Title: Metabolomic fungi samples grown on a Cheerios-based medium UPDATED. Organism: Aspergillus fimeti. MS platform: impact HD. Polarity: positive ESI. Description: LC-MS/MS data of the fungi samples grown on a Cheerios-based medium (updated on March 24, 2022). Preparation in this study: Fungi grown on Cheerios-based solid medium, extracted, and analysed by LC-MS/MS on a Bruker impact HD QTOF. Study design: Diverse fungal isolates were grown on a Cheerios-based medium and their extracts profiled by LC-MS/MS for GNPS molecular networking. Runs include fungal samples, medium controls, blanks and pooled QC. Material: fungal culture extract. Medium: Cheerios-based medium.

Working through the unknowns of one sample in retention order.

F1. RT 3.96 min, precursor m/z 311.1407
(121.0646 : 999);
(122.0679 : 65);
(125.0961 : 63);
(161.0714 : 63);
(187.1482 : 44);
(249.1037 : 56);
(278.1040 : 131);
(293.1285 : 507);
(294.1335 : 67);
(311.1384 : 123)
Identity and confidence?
Tentative formulas, best first: C16H24O4P+ (score 0.36, explains 56%). Precursor loses H2O to 293.1285. By mass alone: 125.0961 C8H13O+, 121.0646 C8H9O+.

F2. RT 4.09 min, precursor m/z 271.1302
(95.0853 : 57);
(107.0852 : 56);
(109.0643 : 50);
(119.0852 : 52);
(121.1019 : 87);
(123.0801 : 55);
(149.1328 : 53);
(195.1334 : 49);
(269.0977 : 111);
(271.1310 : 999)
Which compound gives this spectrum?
Ion formula probably C15H20NaO3+.

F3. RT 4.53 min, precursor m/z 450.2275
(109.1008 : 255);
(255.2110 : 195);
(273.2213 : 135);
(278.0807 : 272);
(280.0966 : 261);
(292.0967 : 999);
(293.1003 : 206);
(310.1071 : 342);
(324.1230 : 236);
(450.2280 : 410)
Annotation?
Composition C27H32NO5+; not identified further. Class: Quinolines and derivatives. Estimated probability 0.99.
Chance of each structure: COc1ccc(C2(O)c3c(ccc(C=CC(C)(O)CCC=C(C)C)c3O)NC(=O)C2OC)cc1 as [M+H-H2O]+: 0.22; Penigequinolone A, COc1ccc(C2(O)c3c(ccc(C=CC4(C)CCC(C)(C)CO4)c3O)NC(=O)C2OC)cc1 as [M+H-H2O]+: 0.06; Pesimquinolone D, C=C(C)C1CCC(C)=CC1c1ccc2c(c1O)C(O)(c1ccc(OC)cc1)C(OC)C(=O)N2 as [M+H]+: 0.05; Yaequinolone J1, COc1ccc(C2(O)c3c(ccc4c3OC(C)(CCC=C(C)C)C=C4)NC(=O)C2OC)cc1 as [M+H]+: 0.05; something else: 0.62
Fragment ions: 109.1008 = C8H13+; 255.2110 = C19H27+; 278.0807 = C17H12NO3+; 280.0966 = C17H14NO3+; 292.0967 = C18H14NO3+; 310.1071 = C18H16NO4+; 324.1230 = C19H18NO4+; 450.2280 = C27H32NO5+ precursor

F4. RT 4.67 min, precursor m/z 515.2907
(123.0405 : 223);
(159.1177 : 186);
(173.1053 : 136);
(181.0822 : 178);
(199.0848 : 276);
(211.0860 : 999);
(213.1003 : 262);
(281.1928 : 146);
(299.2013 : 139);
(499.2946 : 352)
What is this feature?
C32H39N2O4+; most likely C32H38N2O4 as [M+H]+. No structure assigned.

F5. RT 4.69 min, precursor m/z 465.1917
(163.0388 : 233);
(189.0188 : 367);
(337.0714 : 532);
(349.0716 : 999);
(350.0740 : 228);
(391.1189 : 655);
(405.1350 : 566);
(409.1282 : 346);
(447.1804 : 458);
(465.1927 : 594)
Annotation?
Precursor loses H2O to 447.1804, C4H8 to 409.1282.

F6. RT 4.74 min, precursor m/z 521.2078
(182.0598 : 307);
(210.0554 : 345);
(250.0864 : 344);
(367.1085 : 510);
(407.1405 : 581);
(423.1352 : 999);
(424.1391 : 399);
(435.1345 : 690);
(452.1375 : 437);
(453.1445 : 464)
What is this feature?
Precursor loses C5H8 to 453.1445.

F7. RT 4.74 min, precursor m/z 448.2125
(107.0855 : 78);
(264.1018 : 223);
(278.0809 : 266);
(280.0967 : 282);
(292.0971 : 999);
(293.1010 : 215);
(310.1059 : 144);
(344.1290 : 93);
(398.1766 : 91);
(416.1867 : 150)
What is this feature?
[M+H-H2O]+ of C27H31NO6; a weak lead is Pesimquinolone H, C=C(C)C1CCC(C)(C=Cc2ccc3c(c2O)C(O)(c2ccc(OC)cc2)C(OC)C(=O)N3)O1 or something close to it. Class: Quinolines and derivatives. Estimated probability 0.57.
Chance of each structure for C27H31NO6 [M+H-H2O]+: Pesimquinolone H, C=C(C)C1CCC(C)(C=Cc2ccc3c(c2O)C(O)(c2ccc(OC)cc2)C(OC)C(=O)N3)O1: 0.08; Aspoquinolone B, COc1ccc(C2(O)c3c(ccc(C=CC4(C)OC(C)(C)C5CC54)c3O)NC(=O)C2OC)cc1: 0.07; COc1ccc(C2(O)c3c(ccc(C=CC(C)=CCC4OC4(C)C)c3O)NC(=O)C2OC)cc1: 0.05; COc1ccc(C2(O)c3c(ccc(C=CC4(C)CCC(=O)C(C)C4)c3O)NC(=O)C2OC)cc1: 0.03; something else: 0.77
Fragment ions: 107.0855 = C8H11+; 264.1018 = C17H14NO2+; 278.0809 = C17H12NO3+; 280.0967 = C17H14NO3+; 292.0971 = C18H14NO3+; 310.1059 = C18H16NO4+

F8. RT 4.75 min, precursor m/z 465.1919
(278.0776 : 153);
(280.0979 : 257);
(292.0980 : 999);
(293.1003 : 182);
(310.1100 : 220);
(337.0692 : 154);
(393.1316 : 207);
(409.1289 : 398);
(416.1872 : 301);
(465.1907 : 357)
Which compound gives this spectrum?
Precursor loses C4H8 to 409.1289.

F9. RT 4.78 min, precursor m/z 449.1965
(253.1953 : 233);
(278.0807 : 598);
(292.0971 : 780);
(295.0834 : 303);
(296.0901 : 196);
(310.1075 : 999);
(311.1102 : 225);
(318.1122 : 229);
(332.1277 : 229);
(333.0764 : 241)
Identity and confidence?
Ion formula probably C27H29O6+.

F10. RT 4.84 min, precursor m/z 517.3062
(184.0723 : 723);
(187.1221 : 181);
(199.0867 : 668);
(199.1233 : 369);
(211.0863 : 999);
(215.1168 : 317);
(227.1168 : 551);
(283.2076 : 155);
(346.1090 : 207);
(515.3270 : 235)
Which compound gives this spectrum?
No annotation.

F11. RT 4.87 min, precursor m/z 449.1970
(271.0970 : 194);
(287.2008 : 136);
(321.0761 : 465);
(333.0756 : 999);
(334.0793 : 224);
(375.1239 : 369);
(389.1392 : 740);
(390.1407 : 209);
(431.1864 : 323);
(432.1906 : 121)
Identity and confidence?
Composition C27H29O6+; not identified further. A better scan would help confirm this.

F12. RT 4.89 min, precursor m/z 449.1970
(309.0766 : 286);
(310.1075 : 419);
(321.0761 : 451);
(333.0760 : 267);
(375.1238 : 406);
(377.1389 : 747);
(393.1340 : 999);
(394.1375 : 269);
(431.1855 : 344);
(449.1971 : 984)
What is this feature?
C27H29O6+; most likely C27H28O6 as [M+H]+. No structure assigned.

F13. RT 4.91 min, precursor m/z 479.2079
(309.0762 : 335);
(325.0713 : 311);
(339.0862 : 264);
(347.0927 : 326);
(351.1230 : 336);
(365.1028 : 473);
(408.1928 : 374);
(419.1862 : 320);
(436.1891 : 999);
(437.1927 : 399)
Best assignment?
Precursor loses C2H4O2 to 419.1862.

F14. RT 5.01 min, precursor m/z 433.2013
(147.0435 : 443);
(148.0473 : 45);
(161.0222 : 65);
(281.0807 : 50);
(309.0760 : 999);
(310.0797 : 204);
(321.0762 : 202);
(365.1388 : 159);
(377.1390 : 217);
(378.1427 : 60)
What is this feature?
[M+H]+ of C27H28O5; a weak lead is aspulvinone H, CC(C)=CCc1cc(C=C2OC(=O)C(c3ccc(O)c(CC=C(C)C)c3)=C2O)ccc1O or something close to it. Estimated probability 0.51.
Chance of each structure for C27H28O5 [M+H]+: aspulvinone H, CC(C)=CCc1cc(C=C2OC(=O)C(c3ccc(O)c(CC=C(C)C)c3)=C2O)ccc1O: 0.41; something else: 0.59
Fragment ions: 147.0435 = C9H7O2+; 161.0222 = C9H5O3+; 281.0807 = C17H13O4+; 309.0760 = C18H13O5+; 321.0762 = C19H13O5+; 365.1388 = C22H21O5+ (C5H8 lost)

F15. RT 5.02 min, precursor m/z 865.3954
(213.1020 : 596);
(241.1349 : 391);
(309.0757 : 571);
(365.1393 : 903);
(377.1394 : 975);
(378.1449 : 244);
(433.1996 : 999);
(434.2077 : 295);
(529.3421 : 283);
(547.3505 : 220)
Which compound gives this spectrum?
Ion formula probably C54H57O10+. Another ion of the same compound would help confirm this.

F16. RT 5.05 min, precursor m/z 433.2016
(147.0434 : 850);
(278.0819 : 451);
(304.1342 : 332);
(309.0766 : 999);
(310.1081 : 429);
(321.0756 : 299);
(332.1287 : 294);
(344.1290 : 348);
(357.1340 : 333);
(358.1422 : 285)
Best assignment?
Composition C27H29O5+; not identified further. A better scan would help confirm this. Much of the strong signal is not assigned to this ion.

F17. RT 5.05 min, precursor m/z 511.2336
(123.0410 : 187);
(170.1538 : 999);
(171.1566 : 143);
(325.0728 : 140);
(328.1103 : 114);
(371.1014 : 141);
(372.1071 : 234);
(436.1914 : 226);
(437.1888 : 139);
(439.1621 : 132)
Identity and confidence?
By mass alone: 170.1538 C10H20NO+.

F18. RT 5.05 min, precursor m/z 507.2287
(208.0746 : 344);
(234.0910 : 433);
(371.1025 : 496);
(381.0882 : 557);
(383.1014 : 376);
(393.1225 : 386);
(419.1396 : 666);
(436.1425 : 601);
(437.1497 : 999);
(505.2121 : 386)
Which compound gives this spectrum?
[M+H]+ of C32H30N2O4; a weak lead is Asperphenamate, O=C(NC(COC(=O)C(Cc1ccccc1)NC(=O)c1ccccc1)Cc1ccccc1)c1ccccc1 or something close to it. A better scan would help confirm this. Estimated probability 0.56.
Chance of each structure for C32H30N2O4 [M+H]+: Asperphenamate, O=C(NC(COC(=O)C(Cc1ccccc1)NC(=O)c1ccccc1)Cc1ccccc1)c1ccccc1: 0.36; something else: 0.64
Fragment ions: 208.0746 = C14H10NO+; 234.0910 = C16H12NO+; 371.1025 = C22H15N2O4+; 383.1014 = C23H15N2O4+; 393.1225 = C25H17N2O3+; 419.1396 = C27H19N2O3+ (C5H12O lost); 437.1497 = C27H21N2O4+ (C5H10 lost)

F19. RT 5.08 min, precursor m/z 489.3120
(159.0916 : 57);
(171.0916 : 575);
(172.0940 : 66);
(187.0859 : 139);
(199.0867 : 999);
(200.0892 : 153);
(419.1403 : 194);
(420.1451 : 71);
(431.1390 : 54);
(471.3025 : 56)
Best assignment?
By mass alone: 171.0916 C11H11N2+, 159.0916 C10H11N2+.

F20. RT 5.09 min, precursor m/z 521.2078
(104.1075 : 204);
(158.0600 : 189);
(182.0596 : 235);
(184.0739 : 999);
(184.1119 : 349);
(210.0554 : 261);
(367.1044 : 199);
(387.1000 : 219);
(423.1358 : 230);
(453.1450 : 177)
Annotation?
Precursor loses C5H8 to 453.1450.

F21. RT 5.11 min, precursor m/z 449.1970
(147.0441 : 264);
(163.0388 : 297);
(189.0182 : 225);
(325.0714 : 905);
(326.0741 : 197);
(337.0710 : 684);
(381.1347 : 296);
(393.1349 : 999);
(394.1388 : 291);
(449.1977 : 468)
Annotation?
C27H29O6+; most likely C27H28O6 as [M+H]+. No structure assigned.

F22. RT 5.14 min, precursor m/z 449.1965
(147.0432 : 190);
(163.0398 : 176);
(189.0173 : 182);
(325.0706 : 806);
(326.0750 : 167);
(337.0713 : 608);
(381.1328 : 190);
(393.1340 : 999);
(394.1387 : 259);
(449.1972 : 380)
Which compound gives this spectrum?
C27H29O6+; most likely C27H28O6 as [M+H]+. No structure assigned.

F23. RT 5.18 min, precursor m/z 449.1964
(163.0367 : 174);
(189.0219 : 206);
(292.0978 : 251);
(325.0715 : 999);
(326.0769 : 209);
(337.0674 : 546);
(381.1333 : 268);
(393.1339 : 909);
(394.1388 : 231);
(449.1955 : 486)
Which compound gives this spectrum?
Composition C27H29O6+; not identified further. A better scan would help confirm this.

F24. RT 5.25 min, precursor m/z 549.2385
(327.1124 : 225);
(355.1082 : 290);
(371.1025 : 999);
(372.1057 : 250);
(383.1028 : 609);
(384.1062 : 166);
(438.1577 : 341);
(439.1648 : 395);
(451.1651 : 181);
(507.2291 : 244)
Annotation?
Ion formula probably C34H33N2O5+. Another ion of the same compound would help confirm this. Estimated probability 0.75.
Fragment ions: 327.1124 = C21H15N2O2+; 355.1082 = C22H15N2O3+; 371.1025 = C22H15N2O4+; 383.1028 = C23H15N2O4+; 438.1577 = C27H22N2O4+•; 439.1648 = C27H23N2O4+; 451.1651 = C28H23N2O4+ (C6H10O lost)

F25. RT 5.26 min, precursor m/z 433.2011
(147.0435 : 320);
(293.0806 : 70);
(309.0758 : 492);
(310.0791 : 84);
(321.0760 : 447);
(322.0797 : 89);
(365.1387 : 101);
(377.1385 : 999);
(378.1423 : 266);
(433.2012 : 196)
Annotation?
[M+H]+ of C27H28O5; best candidate, uncertain: aspulvinone H, CC(C)=CCc1cc(C=C2OC(=O)C(c3ccc(O)c(CC=C(C)C)c3)=C2O)ccc1O. Estimated probability 0.61.
Chance of each structure for C27H28O5 [M+H]+: aspulvinone H, CC(C)=CCc1cc(C=C2OC(=O)C(c3ccc(O)c(CC=C(C)C)c3)=C2O)ccc1O: 0.61; something else: 0.39
Fragment ions: 147.0435 = C9H7O2+; 293.0806 = C18H13O4+; 309.0758 = C18H13O5+; 321.0760 = C19H13O5+; 365.1387 = C22H21O5+ (C5H8 lost); 377.1385 = C23H21O5+ (C4H8 lost); 433.2012 = C27H29O5+ precursor

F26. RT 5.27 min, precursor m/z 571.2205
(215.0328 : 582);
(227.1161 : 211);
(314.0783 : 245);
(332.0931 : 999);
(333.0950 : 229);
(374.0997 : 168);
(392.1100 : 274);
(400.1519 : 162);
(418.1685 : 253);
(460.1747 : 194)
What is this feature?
C34H32N2NaO5+; most likely C34H32N2O5 as [M+Na]+. No structure assigned. Class: Indoles and derivatives. A better scan would help confirm this. Estimated probability 0.76.
Chance of each structure for C34H32N2O5 [M+Na]+: C=CC(C)(C)n1cc(C2=C(O)C(=O)C(c3c(CC=C(C)C)[nH]c4ccccc34)=C(OC(C)=O)C2=O)c2ccccc21: 0.12; Asterriquinone SU-5500, CC(=O)OC1=C(c2c(CC=C(C)C)[nH]c3ccccc23)C(=O)C(O)=C(c2c(CC=C(C)C)[nH]c3ccccc23)C1=O: 0.04; ARQ monoacetate, C=CC(C)(C)n1cc(C2=C(O)C(=O)C(c3cn(C(C)(C)C=C)c4ccccc34)=C(OC(C)=O)C2=O)c2ccccc21: 0.04; C=CC(C)(C)n1cc(C2=C(OC(C)=O)C(=O)C(c3c[nH]c4c(CC=C(C)C)cccc34)=C(O)C2=O)c2ccccc21 (in silico): 0.03; something else: 0.77
Fragment ions: 215.0328 = C12H7O4+; 314.0783 = C18H13NNaO3+; 332.0931 = C23H12N2O+•; 374.0997 = C20H17NNaO5+; 400.1519 = C23H23NNaO4+; 460.1747 = C28H25N2NaO3+•

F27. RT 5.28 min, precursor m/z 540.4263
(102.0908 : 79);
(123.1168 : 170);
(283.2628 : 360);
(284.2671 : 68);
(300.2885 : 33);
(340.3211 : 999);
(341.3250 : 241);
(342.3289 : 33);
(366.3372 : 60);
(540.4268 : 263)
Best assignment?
C31H58NO6+; most likely C31H57NO6 as [M+H]+. No structure assigned. Class: Fatty Acyls. Estimated probability 0.81.
Chance of each structure for C31H57NO6 [M+H]+: CCCCCCCCCCCCCCCC(=O)OCCN1C(C)(C)CC(OC(=O)CCC(=O)O)CC1(C)C (in silico): 0.23; something else: 0.77
Fragment ions: 102.0908 = C5H12NO+; 123.1168 = C9H15+; 283.2628 = C18H35O2+; 340.3211 = C21H42NO2+; 540.4268 = C31H58NO6+ precursor

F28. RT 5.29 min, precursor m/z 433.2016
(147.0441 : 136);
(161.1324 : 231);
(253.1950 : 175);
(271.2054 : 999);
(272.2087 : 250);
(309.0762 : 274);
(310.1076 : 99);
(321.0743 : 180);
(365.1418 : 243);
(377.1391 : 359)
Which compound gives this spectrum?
Composition C27H29O5+; not identified further. A better scan would help confirm this.

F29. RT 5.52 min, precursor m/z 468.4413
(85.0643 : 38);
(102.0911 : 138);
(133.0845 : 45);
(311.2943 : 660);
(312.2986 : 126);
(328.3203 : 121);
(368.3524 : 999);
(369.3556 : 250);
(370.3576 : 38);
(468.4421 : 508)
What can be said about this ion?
[M+H]+ of C29H57NO3; a weak lead is CCCCCCCCCCCCCCCCCC(=O)OCCN1C(C)(C)CC(O)CC1(C)C or something close to it. Class: Fatty Acyls. Estimated probability 0.62.
Chance of each structure for C29H57NO3 [M+H]+: CCCCCCCCCCCCCCCCCC(=O)OCCN1C(C)(C)CC(O)CC1(C)C: 0.62; something else: 0.38
Fragment ions: 102.0911 = C5H12NO+; 311.2943 = C20H39O2+; 328.3203 = C20H42NO2+; 368.3524 = C23H46NO2+; 468.4421 = C29H58NO3+ precursor

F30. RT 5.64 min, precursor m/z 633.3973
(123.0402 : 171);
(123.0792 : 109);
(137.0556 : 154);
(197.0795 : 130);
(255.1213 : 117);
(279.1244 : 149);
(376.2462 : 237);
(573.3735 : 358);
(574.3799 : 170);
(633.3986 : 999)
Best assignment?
Ion formula probably C34H58NaO9+. Estimated probability 0.53.
Fragment ions: 123.0792 = C8H11O+; 197.0795 = C10H13O4+; 255.1213 = C13H19O5+; 573.3735 = C32H54NaO7+ (C2H4O2 lost); 633.3986 = C34H58NaO9+ precursor
